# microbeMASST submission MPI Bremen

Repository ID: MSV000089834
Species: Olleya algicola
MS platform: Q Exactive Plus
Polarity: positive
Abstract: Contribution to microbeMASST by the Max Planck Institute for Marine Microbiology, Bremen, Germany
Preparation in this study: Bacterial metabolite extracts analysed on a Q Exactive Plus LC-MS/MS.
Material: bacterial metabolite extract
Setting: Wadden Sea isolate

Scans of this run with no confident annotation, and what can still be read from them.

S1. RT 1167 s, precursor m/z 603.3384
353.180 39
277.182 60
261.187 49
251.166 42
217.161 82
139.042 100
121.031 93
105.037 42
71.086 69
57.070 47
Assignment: By mass alone: 71.086 C5H11+, 57.070 C4H9+.

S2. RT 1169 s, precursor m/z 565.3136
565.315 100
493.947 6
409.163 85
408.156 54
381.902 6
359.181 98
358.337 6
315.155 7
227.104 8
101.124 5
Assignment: Tentative composition C26H54KO8S+. Another ion of the same compound would help confirm this. Estimated probability 0.82.
Peak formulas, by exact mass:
- 227.104 = C10H20KO3+
- 315.155 = C14H28KO5+
- 359.181 = C16H32KO6+
- 409.163 = C16H34KO7S+ (C10H20O lost)
- 565.315 = precursor

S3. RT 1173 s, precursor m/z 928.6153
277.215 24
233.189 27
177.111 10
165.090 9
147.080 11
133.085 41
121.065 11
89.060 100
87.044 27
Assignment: Tentatively CC(C)(C)CC(C)(C)c1ccc(OCCOCCOCCOCCOCCOCCOCCOCCOCCOCCOCCOCCOCCOCCOCCOCCO)cc1 or a related isomer (C46H86O17, [M+NH4]+). Estimated probability 0.50.
Structure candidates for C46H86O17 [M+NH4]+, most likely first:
- CC(C)(C)CC(C)(C)c1ccc(OCCOCCOCCOCCOCCOCCOCCOCCOCCOCCOCCOCCOCCOCCOCCOCCO)cc1: 0.32
- CCCCCCCCc1ccc(OCCOCCOCCOCCOCCOCCOCCOCCOCCOCCOCCOCCOCCOCCOCCOCCO)cc1: 0.14
- none of these: 0.54
Peak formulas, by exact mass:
- 87.044 = C4H7O2+
- 89.060 = C4H9O2+
- 121.065 = C8H9O+
- 133.085 = C6H13O3+
- 147.080 = C10H11O+
- 165.090 = C10H13O2+
- 177.111 = C8H17O4+
- 233.189 = C16H25O+
- 277.215 = C18H29O2+

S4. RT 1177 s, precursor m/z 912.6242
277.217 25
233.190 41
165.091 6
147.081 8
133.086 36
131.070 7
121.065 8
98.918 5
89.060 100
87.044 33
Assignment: C46H90NO16+; most likely C46H86O16 as [M+NH4]+. No structure assigned. Estimated probability 0.82.
Structure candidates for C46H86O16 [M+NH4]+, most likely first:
- CCCCCCCCCCc1ccc(OCCOCCOCCOCCOCCOCCOCCOCCOCCOCCOCCOCCOCCOCCOCCO)cc1 (in silico): 0.07
- CCOCCOCCOCCOCCOCCOCCOCCOCCOCCOCCOCCOCCOCCOCCOCCOc1ccc(C(C)(C)CC(C)(C)C)cc1 (in silico): 0.06
- CCCCCCCCc1ccc(OCCOCCOCCOCCOCCOCCOCCOCCOCCOCCOCCOCCOCCOCCOCCOCC)cc1 (in silico): 0.04
- none of these: 0.83
Peak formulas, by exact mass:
- 87.044 = C4H7O2+
- 89.060 = C4H9O2+
- 121.065 = C8H9O+
- 131.070 = C6H11O3+
- 133.086 = C6H13O3+
- 147.081 = C10H11O+
- 165.091 = C10H13O2+
- 233.190 = C16H25O+
- 277.217 = C18H29O2+

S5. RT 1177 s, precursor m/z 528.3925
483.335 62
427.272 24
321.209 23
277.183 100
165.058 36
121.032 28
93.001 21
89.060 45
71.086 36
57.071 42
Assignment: Mass differences fit C2H7N to 483.335. By mass alone: 89.060 C4H9O2+, 71.086 C5H11+. Often a marker: 89.060 (polyethylene glycol unit); isomers are possible.

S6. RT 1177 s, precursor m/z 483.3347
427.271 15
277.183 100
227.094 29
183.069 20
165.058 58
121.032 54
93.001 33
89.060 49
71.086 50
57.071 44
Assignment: By mass alone: 89.060 C4H9O2+, 71.086 C5H11+. Often a marker: 89.060 (polyethylene glycol unit); isomers are possible.

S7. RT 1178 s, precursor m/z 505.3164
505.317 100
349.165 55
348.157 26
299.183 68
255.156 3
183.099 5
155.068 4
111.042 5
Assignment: Tentative composition C24H50NaO7S+. Estimated probability 0.57.
Peak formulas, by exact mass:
- 111.042 = C4H8NaO2+
- 155.068 = C6H12NaO3+
- 183.099 = C8H16NaO3+
- 255.156 = C12H24NaO4+
- 299.183 = C14H28NaO5+
- 349.165 = C14H30NaO6S+ (C10H20O lost)
- 505.317 = precursor

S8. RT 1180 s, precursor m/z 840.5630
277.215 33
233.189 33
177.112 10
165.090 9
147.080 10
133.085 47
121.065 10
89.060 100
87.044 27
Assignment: C42H82NO15+; most likely C42H78O15 as [M+NH4]+. No structure assigned. Estimated probability 0.73.
Structure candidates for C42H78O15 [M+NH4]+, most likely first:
- Triton X-100.14, CC(C)(C)CC(C)(C)c1ccc(OCCOCCOCCOCCOCCOCCOCCOCCOCCOCCOCCOCCOCCOCCO)cc1: 0.30
- CCCCCCCCc1ccc(OCCOCCOCCOCCOCCOCCOCCOCCOCCOCCOCCOCCOCCOCCO)cc1: 0.15
- none of these: 0.55
Peak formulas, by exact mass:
- 87.044 = C4H7O2+
- 89.060 = C4H9O2+
- 121.065 = C8H9O+
- 133.085 = C6H13O3+
- 147.080 = C10H11O+
- 165.090 = C10H13O2+
- 177.112 = C8H17O4+
- 233.189 = C16H25O+
- 277.215 = C18H29O2+

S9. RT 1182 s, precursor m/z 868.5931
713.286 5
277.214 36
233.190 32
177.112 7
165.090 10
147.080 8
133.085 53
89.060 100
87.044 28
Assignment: Tentative composition C44H86NO15+. Estimated probability 0.73.
Peak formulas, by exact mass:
- 87.044 = C4H7O2+
- 89.060 = C4H9O2+
- 133.085 = C6H13O3+
- 147.080 = C10H11O+
- 165.090 = C10H13O2+
- 177.112 = C8H17O4+
- 233.190 = C16H25O+

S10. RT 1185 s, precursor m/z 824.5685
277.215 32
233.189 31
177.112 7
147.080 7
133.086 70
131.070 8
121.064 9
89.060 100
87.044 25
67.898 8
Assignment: C42H82NO14+; most likely C42H78O14 as [M+NH4]+. No structure assigned. Estimated probability 0.89.
Peak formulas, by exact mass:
- 87.044 = C4H7O2+
- 89.060 = C4H9O2+
- 121.064 = C8H9O+
- 131.070 = C6H11O3+
- 133.086 = C6H13O3+
- 147.080 = C10H11O+
- 177.112 = C8H17O4+
- 233.189 = C16H25O+
- 277.215 = C18H29O2+

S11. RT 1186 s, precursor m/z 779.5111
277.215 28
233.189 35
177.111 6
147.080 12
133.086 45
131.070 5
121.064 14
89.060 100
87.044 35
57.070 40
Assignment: [M+H]+ of C40H74O14; best candidate, uncertain: Triton X-100.13, CC(C)(C)CC(C)(C)c1ccc(OCCOCCOCCOCCOCCOCCOCCOCCOCCOCCOCCOCCOCCO)cc1. Estimated probability 0.54.
Structure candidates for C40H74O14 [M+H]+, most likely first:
- Triton X-100.13, CC(C)(C)CC(C)(C)c1ccc(OCCOCCOCCOCCOCCOCCOCCOCCOCCOCCOCCOCCOCCO)cc1: 0.54
- CCCCCCCCc1ccc(OCCOCCOCCOCCOCCOCCOCCOCCOCCOCCOCCOCCOCCO)cc1: 0.05
- none of these: 0.41
Peak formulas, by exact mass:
- 57.070 = C4H9+
- 87.044 = C4H7O2+
- 89.060 = C4H9O2+
- 121.064 = C8H9O+
- 131.070 = C6H11O3+
- 133.086 = C6H13O3+
- 147.080 = C10H11O+
- 177.111 = C8H17O4+
- 233.189 = C16H25O+
- 277.215 = C18H29O2+

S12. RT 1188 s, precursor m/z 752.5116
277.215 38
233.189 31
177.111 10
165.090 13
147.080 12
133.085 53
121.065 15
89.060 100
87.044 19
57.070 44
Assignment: Likely CC(C)(C)CC(C)(C)c1ccc(OCCOCCOCCOCCOCCOCCOCCOCCOCCOCCOCCOCCO)cc1 (C38H70O13, [M+NH4]+). Estimated probability 0.75.
Structure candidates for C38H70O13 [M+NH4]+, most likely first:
- CC(C)(C)CC(C)(C)c1ccc(OCCOCCOCCOCCOCCOCCOCCOCCOCCOCCOCCOCCO)cc1: 0.75
- CCCCCCCCc1ccc(OCCOCCOCCOCCOCCOCCOCCOCCOCCOCCOCCOCCO)cc1: 0.04
- none of these: 0.21
Peak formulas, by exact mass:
- 57.070 = C4H9+
- 87.044 = C4H7O2+
- 89.060 = C4H9O2+
- 121.065 = C8H9O+
- 133.085 = C6H13O3+
- 147.080 = C10H11O+
- 165.090 = C10H13O2+
- 177.111 = C8H17O4+
- 233.189 = C16H25O+
- 277.215 = C18H29O2+

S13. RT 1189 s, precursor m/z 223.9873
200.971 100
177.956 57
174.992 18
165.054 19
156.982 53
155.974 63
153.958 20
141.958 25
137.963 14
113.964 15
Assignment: Likely inorganic or metal-containing ion. Estimated probability 0.80.

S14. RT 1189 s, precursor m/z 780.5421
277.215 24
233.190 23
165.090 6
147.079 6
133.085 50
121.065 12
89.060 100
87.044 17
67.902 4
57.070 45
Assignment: C40H78NO13+; most likely C40H74O13 as [M+NH4]+. No structure assigned. Estimated probability 0.89.
Structure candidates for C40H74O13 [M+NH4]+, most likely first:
- CCOCCOCCOCCOCCOCCOCCOCCOCCOCCOCCOCCOCCOc1ccc(C(C)(C)CC(C)(C)C)cc1 (in silico): 0.16
- none of these: 0.84
Peak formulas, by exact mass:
- 57.070 = C4H9+
- 87.044 = C4H7O2+
- 89.060 = C4H9O2+
- 121.065 = C8H9O+
- 133.085 = C6H13O3+
- 147.079 = C10H11O+
- 165.090 = C10H13O2+
- 233.190 = C16H25O+
- 277.215 = C18H29O2+

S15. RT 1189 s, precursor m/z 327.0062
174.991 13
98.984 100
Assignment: Tentative composition C9H19Cl3O4P+.

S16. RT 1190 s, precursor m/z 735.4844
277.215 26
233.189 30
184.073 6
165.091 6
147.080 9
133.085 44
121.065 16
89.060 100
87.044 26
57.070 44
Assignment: [M+H]+ of C38H70O13; best candidate, uncertain: CC(C)(C)CC(C)(C)c1ccc(OCCOCCOCCOCCOCCOCCOCCOCCOCCOCCOCCOCCO)cc1. Class: Benzene and substituted derivatives. Estimated probability 0.53.
Structure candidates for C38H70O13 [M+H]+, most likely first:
- CC(C)(C)CC(C)(C)c1ccc(OCCOCCOCCOCCOCCOCCOCCOCCOCCOCCOCCOCCO)cc1: 0.53
- CCCCCCCCc1ccc(OCCOCCOCCOCCOCCOCCOCCOCCOCCOCCOCCOCCO)cc1: 0.06
- none of these: 0.41
Peak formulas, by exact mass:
- 57.070 = C4H9+
- 87.044 = C4H7O2+
- 89.060 = C4H9O2+
- 121.065 = C8H9O+
- 133.085 = C6H13O3+
- 147.080 = C10H11O+
- 165.091 = C10H13O2+
- 233.189 = C16H25O+
- 277.215 = C18H29O2+

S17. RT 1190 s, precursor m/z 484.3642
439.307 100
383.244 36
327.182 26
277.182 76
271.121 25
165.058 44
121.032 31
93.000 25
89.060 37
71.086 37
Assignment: Mass differences fit C2H7N to 439.307. By mass alone: 89.060 C4H9O2+, 71.086 C5H11+. Often a marker: 89.060 (polyethylene glycol unit); isomers are possible.

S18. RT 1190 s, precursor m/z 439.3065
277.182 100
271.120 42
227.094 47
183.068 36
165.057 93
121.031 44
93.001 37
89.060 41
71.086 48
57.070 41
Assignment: By mass alone: 89.060 C4H9O2+, 71.086 C5H11+, 57.070 C4H9+. Often a marker: 89.060 (polyethylene glycol unit); isomers are possible. Ranked ion formulas (unconfirmed): C22H47O6S+ (98% of fragment height).

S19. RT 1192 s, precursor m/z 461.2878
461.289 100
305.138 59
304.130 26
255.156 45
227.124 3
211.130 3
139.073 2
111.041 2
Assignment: Tentative composition C22H46NaO6S+. Estimated probability 0.58.
Peak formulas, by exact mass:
- 111.041 = C4H8NaO2+
- 139.073 = C6H12NaO2+
- 211.130 = C10H20NaO3+
- 227.124 = C10H20NaO4+
- 255.156 = C12H24NaO4+
- 305.138 = C12H26NaO5S+ (C10H20O lost)
- 461.289 = precursor

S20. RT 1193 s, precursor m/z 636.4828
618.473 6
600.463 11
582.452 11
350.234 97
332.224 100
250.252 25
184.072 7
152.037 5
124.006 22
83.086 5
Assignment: Tentative composition C34H70NO7S+. Estimated probability 0.55.
Peak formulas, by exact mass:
- 83.086 = C6H11+
- 124.006 = C2H6NO3S+
- 152.037 = C4H10NO3S+
- 250.252 = C17H32N+
- 332.224 = C17H34NO3S+
- 350.234 = C17H36NO4S+
- 582.452 = C34H64NO4S+ (3 H2O lost)
- 600.463 = C34H66NO5S+ (2 H2O lost)
- 618.473 = C34H68NO6S+ (H2O lost)

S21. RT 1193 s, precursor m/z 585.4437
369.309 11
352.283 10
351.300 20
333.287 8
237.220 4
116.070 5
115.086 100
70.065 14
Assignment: C32H61N2O7+; most likely C32H60N2O7 as [M+H]+. No structure assigned. Estimated probability 0.76.
Peak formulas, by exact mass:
- 70.065 = C4H8N+
- 115.086 = C5H11N2O+
- 116.070 = C5H10NO2+
- 237.220 = C16H29O+
- 351.300 = C21H39N2O2+
- 352.283 = C21H38NO3+
- 369.309 = C21H41N2O3+

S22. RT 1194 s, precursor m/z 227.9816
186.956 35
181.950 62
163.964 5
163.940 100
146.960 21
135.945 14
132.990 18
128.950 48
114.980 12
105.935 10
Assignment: Likely inorganic or metal-containing ion. Estimated probability 0.80.

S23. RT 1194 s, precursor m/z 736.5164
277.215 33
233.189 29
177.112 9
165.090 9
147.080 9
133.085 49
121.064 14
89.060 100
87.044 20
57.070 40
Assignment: Tentative composition C38H74NO12+. Estimated probability 0.57.
Structure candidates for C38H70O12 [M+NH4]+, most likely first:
- CCOCCOCCOCCOCCOCCOCCOCCOCCOCCOCCOCCOc1ccc(C(C)(C)CC(C)(C)C)cc1 (in silico): 0.17
- none of these: 0.83
Peak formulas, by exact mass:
- 57.070 = C4H9+
- 87.044 = C4H7O2+
- 89.060 = C4H9O2+
- 121.064 = C8H9O+
- 133.085 = C6H13O3+
- 147.080 = C10H11O+
- 165.090 = C10H13O2+
- 177.112 = C8H17O4+
- 233.189 = C16H25O+
- 277.215 = C18H29O2+

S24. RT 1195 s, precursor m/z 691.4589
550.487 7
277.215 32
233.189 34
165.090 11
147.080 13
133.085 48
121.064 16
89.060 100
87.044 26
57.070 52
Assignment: [M+H]+ of C36H66O12; best candidate, uncertain: Octoxynol-11, CC(C)(C)CC(C)(C)c1ccc(OCCOCCOCCOCCOCCOCCOCCOCCOCCOCCOCCO)cc1. Estimated probability 0.53.
Structure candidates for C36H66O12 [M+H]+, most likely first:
- Octoxynol-11, CC(C)(C)CC(C)(C)c1ccc(OCCOCCOCCOCCOCCOCCOCCOCCOCCOCCOCCO)cc1: 0.53
- CCCCCCCCc1ccc(OCCOCCOCCOCCOCCOCCOCCOCCOCCOCCOCCO)cc1: 0.05
- none of these: 0.42
Peak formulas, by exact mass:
- 57.070 = C4H9+
- 87.044 = C4H7O2+
- 89.060 = C4H9O2+
- 121.064 = C8H9O+
- 133.085 = C6H13O3+
- 147.080 = C10H11O+
- 165.090 = C10H13O2+
- 233.189 = C16H25O+
- 277.215 = C18H29O2+

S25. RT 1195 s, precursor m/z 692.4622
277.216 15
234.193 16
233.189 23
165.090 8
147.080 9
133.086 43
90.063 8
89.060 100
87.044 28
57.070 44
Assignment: Tentative composition C36H67O12+. The selected precursor is its M+1 isotope peak. Estimated probability 0.88.

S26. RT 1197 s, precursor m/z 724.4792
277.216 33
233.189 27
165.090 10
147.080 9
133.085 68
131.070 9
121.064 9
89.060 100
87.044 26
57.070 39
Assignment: By mass alone: 89.060 C4H9O2+, 87.044 C4H7O2+, 57.070 C4H9+. Often a marker: 89.060 (polyethylene glycol unit); isomers are possible.

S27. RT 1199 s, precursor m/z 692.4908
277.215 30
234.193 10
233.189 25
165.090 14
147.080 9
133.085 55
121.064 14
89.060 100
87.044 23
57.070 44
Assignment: By mass alone: 89.060 C4H9O2+, 87.044 C4H7O2+, 57.070 C4H9+. Often a marker: 89.060 (polyethylene glycol unit); isomers are possible.

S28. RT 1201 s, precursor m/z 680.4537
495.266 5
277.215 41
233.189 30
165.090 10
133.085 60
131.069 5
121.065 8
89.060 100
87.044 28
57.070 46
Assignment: Tentative composition C34H66NO12+. Estimated probability 0.58.
Peak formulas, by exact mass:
- 57.070 = C4H9+
- 87.044 = C4H7O2+
- 89.060 = C4H9O2+
- 121.065 = C8H9O+
- 131.069 = C6H11O3+
- 133.085 = C6H13O3+
- 165.090 = C10H13O2+
- 233.189 = C16H25O+
- 277.215 = C18H29O2+

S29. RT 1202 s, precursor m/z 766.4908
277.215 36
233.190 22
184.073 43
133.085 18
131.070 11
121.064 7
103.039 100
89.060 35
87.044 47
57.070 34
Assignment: By mass alone: 103.039 C4H7O3+, 89.060 C4H9O2+, 87.044 C4H7O2+, 57.070 C4H9+. Often a marker: 89.060 (polyethylene glycol unit); isomers are possible.

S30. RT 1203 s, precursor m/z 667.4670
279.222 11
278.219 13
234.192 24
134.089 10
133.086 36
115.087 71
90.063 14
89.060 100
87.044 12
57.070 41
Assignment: Tentative composition C35H68N2NaO6S+. Another ion of the same compound would help confirm this. Estimated probability 0.55.
Peak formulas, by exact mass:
- 57.070 = C4H9+
- 87.044 = C4H7O2+
- 115.087 = C5H11N2O+

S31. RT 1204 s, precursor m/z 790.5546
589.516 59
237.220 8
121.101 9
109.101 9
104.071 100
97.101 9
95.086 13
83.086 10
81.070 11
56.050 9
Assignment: Probably PS 36:1, C42H80NO10P, as [M+H]+. Estimated probability 0.85.
Peak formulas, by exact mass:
- 56.050 = C3H6N+
- 81.070 = C6H9+
- 83.086 = C6H11+
- 95.086 = C7H11+
- 97.101 = C7H13+
- 104.071 = C4H10NO2+
- 109.101 = C8H13+
- 121.101 = C9H13+
- 237.220 = C16H29O+
- 589.516 = C38H69O4+

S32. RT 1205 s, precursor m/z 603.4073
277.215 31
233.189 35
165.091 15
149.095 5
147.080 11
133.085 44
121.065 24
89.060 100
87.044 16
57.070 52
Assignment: [M+H]+ of C32H58O10; best candidate, uncertain: Igepal CA, CC(C)(C)CC(C)(C)c1ccc(OCCOCCOCCOCCOCCOCCOCCOCCOCCO)cc1. Estimated probability 0.58.
Structure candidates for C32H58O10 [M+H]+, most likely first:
- Igepal CA, CC(C)(C)CC(C)(C)c1ccc(OCCOCCOCCOCCOCCOCCOCCOCCOCCO)cc1: 0.58
- none of these: 0.42
Peak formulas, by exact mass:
- 57.070 = C4H9+
- 87.044 = C4H7O2+
- 89.060 = C4H9O2+
- 121.065 = C8H9O+
- 133.085 = C6H13O3+
- 147.080 = C10H11O+
- 149.095 = C10H13O+
- 165.091 = C10H13O2+
- 233.189 = C16H25O+
- 277.215 = C18H29O2+

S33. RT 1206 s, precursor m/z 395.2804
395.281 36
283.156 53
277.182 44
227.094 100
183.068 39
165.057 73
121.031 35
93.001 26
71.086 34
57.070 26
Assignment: By mass alone: 71.086 C5H11+, 57.070 C4H9+. Ranked ion formulas (unconfirmed): C20H43O5S+ (100% of fragment height).

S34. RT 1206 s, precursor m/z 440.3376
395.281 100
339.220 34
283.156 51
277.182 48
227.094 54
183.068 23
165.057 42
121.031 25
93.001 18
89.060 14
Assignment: Mass differences fit C2H7N to 395.281. By mass alone: 89.060 C4H9O2+.
